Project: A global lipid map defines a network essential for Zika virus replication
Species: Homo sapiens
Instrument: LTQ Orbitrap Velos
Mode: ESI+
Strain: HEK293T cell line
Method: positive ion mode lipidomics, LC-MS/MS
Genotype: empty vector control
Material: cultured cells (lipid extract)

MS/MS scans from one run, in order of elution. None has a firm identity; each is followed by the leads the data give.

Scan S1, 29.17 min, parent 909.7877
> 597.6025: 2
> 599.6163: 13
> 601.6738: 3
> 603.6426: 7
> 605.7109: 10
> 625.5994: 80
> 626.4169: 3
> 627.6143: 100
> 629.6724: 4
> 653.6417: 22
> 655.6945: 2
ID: Composition C57H106NaO6+; not identified further. A better scan would help confirm this.

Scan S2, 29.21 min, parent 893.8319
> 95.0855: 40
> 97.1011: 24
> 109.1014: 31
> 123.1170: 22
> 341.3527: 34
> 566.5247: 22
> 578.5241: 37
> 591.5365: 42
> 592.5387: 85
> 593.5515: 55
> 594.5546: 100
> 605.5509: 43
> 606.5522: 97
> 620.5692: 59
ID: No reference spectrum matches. No confident formula. Fragments with one fitting formula: 123.1170 C9H15+, 109.1014 C8H13+, 97.1011 C7H13+, 95.0855 C7H11+.

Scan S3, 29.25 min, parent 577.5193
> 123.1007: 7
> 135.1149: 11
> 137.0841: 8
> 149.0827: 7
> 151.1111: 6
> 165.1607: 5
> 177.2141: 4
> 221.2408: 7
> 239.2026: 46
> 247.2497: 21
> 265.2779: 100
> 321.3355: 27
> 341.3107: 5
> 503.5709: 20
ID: Composition C37H69O4+; not identified further. A better scan would help confirm this.

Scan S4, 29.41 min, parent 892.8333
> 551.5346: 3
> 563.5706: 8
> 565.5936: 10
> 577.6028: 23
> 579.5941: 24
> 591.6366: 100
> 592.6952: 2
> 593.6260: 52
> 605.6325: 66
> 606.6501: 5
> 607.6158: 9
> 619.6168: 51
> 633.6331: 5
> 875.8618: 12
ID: Tentative composition C56H110NO6+. A better scan would help confirm this.

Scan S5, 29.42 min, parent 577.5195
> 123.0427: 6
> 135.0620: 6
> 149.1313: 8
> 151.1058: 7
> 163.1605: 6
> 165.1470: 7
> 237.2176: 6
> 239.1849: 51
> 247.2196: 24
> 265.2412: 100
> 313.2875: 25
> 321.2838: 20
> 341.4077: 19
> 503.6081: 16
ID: Composition C37H69O4+; not identified further. A better scan would help confirm this. Some main peaks are unassigned, so the spectrum may be mixed.

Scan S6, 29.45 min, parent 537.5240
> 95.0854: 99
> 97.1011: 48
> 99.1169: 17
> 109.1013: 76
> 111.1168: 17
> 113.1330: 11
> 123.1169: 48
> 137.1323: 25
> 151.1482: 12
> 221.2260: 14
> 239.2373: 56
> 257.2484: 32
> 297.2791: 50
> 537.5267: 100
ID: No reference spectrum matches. Ranked ion formulas (unconfirmed): C35H69O3+ (score 0.88, explains 86%). If right, neutral C35H68O3, [M+H]+. Assuming C35H69O3+: fragment formulas: 297.2791 C19H37O2+, 257.2484 C16H33O2+, 239.2373 C16H31O+, 221.2260 C16H29+, 151.1482 C11H19+, 137.1323 C10H17+, 123.1169 C9H15+, 113.1330 C8H17+, 111.1168 C8H15+, 109.1013 C8H13+, 99.1169 C7H15+, 97.1011 C7H13+, 95.0854 C7H11+.

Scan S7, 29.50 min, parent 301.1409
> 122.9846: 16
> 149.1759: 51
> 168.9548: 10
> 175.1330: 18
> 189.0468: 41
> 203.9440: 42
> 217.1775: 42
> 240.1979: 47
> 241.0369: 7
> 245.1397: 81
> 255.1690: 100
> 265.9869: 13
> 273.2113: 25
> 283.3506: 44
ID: Tentative composition C16H22NaO4+. A better scan would help confirm this. Some main peaks are unassigned, so the spectrum may be mixed.

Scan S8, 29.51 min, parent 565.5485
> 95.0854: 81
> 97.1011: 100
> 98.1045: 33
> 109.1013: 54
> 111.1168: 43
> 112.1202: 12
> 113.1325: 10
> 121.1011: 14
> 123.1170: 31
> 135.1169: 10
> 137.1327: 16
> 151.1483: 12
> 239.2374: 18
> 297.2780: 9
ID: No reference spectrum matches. No confident formula. Fragments with one fitting formula: 151.1483 C11H19+, 137.1327 C10H17+, 135.1169 C10H15+, 123.1170 C9H15+, 121.1011 C9H13+, 113.1325 C8H17+, 111.1168 C8H15+, 109.1013 C8H13+, 97.1011 C7H13+, 95.0854 C7H11+.

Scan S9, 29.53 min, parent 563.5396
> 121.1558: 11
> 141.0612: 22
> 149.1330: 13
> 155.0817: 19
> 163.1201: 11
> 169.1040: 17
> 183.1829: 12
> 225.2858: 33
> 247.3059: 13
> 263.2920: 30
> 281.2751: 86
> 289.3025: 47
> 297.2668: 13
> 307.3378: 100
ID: Tentative composition C37H71O3+. Some main peaks are unassigned, so the spectrum may be mixed.

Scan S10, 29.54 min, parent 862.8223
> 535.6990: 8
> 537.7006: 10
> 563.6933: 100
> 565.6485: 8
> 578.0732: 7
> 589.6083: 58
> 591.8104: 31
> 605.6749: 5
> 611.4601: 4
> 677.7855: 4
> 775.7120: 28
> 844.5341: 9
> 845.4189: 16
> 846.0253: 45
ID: Tentative composition C55H108NO5+. A better scan would help confirm this.

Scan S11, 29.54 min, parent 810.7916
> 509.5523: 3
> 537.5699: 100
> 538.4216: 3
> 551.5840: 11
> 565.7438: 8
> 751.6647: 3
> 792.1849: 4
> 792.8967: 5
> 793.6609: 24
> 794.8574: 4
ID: Tentative composition C51H104NO5+. A better scan would help confirm this.

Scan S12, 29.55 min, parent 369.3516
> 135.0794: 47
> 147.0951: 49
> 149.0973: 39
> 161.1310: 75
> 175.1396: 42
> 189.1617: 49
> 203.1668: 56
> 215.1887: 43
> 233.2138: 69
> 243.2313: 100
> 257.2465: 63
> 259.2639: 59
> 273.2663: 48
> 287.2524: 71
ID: Composition C27H45+; not identified further. A better scan would help confirm this. Some main peaks are unassigned, so the spectrum may be mixed.

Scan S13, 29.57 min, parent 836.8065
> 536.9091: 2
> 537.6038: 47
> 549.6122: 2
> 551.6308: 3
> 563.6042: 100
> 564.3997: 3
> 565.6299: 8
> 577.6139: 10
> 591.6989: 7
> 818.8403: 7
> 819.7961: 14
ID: Tentative composition C53H106NO5+. A better scan would help confirm this.

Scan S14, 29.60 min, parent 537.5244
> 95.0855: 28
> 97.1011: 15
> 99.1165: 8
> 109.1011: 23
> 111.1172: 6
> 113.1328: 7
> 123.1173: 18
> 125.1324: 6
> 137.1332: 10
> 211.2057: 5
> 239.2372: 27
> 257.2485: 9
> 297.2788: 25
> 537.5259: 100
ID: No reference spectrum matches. Ranked ion formulas (unconfirmed): C35H69O3+ (score 0.88, explains 84%). If right, neutral C35H68O3, [M+H]+. Assuming C35H69O3+: peaks explained: 297.2788 C19H37O2+, 257.2485 C16H33O2+, 239.2372 C16H31O+, 211.2057 C14H27O+, 137.1332 C10H17+, 125.1324 C9H17+, 123.1173 C9H15+, 113.1328 C8H17+, 111.1172 C8H15+, 109.1011 C8H13+, 99.1165 C7H15+, 97.1011 C7H13+, 95.0855 C7H11+.

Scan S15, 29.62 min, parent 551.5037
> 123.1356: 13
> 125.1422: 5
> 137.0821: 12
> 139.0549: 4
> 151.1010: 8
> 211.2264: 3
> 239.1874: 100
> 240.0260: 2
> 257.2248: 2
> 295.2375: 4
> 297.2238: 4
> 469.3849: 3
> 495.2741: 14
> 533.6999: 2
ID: Composition C35H67O4+; not identified further. A better scan would help confirm this.

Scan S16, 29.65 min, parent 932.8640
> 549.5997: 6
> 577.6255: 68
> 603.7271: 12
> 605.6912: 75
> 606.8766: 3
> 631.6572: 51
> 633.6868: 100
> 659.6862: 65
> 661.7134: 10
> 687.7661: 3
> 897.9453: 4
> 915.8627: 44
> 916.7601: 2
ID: Tentative composition C59H114NO6+.

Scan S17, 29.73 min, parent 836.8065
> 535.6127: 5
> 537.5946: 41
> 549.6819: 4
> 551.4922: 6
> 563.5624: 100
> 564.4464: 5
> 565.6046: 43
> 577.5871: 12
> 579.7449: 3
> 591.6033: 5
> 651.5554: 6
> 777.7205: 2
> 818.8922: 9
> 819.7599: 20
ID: Tentative composition C53H106NO5+.

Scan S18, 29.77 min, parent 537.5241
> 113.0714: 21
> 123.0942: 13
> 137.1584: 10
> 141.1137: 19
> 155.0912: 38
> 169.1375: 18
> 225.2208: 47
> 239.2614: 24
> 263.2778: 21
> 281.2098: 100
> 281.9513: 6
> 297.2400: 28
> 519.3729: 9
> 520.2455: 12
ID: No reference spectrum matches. No confident formula. Fragments with one fitting formula: 141.1137 C6H13N4+, 113.0714 C5H9N2O+.

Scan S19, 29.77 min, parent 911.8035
> 95.0855: 2 [C7H11+]
> 109.1014: 1 [C8H13+]
> 265.2533: 1 [C18H33O+]
> 577.5206: 3 [C37H69O4+]
> 579.5363: 3 [C37H71O4+]
> 599.5026: 3 [C37H68NaO4+]
> 601.5173: 2 [C37H70NaO4+]
> 605.5517: 15 [C39H73O4+]
> 607.5680: 7 [C39H75O4+]
> 627.5342: 17 [C39H72NaO4+]
> 629.5488: 6 [C39H74NaO4+]
> 633.5834: 6 [C41H77O4+]
> 655.5647: 6 [C41H76NaO4+]
> 911.8046: 100 [precursor]
ID: C57H108NaO6+; most likely C57H108O6 as [M+Na]+. No structure assigned.

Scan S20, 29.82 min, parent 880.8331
> 551.5639: 11
> 579.6080: 100 [C39H79O2+]
> 580.5143: 4
> 607.6188: 44
ID: Tentative composition C55H110NO6+.

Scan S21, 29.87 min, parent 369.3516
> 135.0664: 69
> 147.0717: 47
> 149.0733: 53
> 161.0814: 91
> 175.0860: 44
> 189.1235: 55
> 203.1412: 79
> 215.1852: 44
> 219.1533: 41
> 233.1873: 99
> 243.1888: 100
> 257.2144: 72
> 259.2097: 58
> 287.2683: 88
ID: Composition C27H45+; not identified further. A better scan would help confirm this. Some main peaks are unassigned, so the spectrum may be mixed.

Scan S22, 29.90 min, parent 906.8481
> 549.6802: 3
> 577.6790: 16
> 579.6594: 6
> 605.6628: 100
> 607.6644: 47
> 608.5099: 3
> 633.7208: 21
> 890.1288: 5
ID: Tentative composition C57H112NO6+. A better scan would help confirm this.

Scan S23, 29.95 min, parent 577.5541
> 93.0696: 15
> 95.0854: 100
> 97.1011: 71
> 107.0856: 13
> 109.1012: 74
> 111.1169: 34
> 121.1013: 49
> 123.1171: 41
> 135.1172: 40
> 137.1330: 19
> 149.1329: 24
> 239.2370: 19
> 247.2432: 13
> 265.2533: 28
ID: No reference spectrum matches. Ranked ion formulas (unconfirmed): C38H73O3+ (score 0.59, explains 97%). Assuming C38H73O3+: main product ions: 265.2533 C18H33O+, 247.2432 C18H31+, 239.2370 C16H31O+, 149.1329 C11H17+, 137.1330 C10H17+, 135.1172 C10H15+, 123.1171 C9H15+, 121.1013 C9H13+, 111.1169 C8H15+, 109.1012 C8H13+, 107.0856 C8H11+, 97.1011 C7H13+, 95.0854 C7H11+, 93.0696 C7H9+.

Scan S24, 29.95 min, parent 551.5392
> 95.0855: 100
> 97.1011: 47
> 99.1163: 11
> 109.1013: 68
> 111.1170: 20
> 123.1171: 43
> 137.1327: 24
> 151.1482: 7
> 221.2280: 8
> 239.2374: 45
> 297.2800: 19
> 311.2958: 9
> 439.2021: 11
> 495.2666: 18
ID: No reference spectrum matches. Ranked ion formulas (unconfirmed): C36H71O3+ (score 0.80, explains 74%). If right, neutral C36H70O3, [M+H]+. Assuming C36H71O3+: assigned ions: 311.2958 C20H39O2+, 297.2800 C19H37O2+, 239.2374 C16H31O+, 151.1482 C11H19+, 137.1327 C10H17+, 123.1171 C9H15+, 111.1170 C8H15+, 109.1013 C8H13+, 99.1163 C7H15+, 97.1011 C7H13+, 95.0855 C7H11+.

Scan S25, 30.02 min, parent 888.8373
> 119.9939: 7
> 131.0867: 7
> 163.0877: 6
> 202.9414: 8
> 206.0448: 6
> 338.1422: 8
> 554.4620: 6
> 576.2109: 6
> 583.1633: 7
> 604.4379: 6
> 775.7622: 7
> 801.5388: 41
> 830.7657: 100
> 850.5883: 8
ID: Tentative composition C57H110NO5+. This ion alone may not settle the call.

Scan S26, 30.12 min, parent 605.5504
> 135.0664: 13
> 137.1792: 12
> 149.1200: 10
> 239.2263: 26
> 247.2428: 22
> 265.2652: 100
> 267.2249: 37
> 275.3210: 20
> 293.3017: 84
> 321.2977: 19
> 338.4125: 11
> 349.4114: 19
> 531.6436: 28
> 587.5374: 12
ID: Tentative composition C39H73O4+.

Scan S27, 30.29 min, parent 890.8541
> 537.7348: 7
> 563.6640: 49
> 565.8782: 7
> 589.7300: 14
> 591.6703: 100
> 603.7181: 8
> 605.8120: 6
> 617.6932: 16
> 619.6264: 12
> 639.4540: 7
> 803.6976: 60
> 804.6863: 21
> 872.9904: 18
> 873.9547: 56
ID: Tentative composition C57H112NO5+. A better scan would help confirm this. Some main peaks are unassigned, so the spectrum may be mixed.

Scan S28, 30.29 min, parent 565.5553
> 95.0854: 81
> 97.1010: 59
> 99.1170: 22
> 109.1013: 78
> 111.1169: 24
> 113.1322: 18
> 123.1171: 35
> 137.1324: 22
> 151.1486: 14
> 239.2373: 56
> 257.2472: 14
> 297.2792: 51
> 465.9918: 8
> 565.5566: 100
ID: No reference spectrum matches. Ranked ion formulas (unconfirmed): C37H73O3+ (score 0.87, explains 81%). If right, neutral C37H72O3, [M+H]+. Assuming C37H73O3+: main product ions: 297.2792 C19H37O2+, 257.2472 C16H33O2+, 239.2373 C16H31O+, 151.1486 C11H19+, 137.1324 C10H17+, 123.1171 C9H15+, 113.1322 C8H17+, 111.1169 C8H15+, 109.1013 C8H13+, 99.1170 C7H15+, 97.1010 C7H13+, 95.0854 C7H11+.

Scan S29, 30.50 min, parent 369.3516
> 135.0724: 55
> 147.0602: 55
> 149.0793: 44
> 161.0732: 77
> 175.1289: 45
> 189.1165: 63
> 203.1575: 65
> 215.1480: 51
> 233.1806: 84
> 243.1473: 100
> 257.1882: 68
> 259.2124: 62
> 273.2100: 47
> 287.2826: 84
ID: Composition C27H45+; not identified further. A better scan would help confirm this. Some main peaks are unassigned, so the spectrum may be mixed.
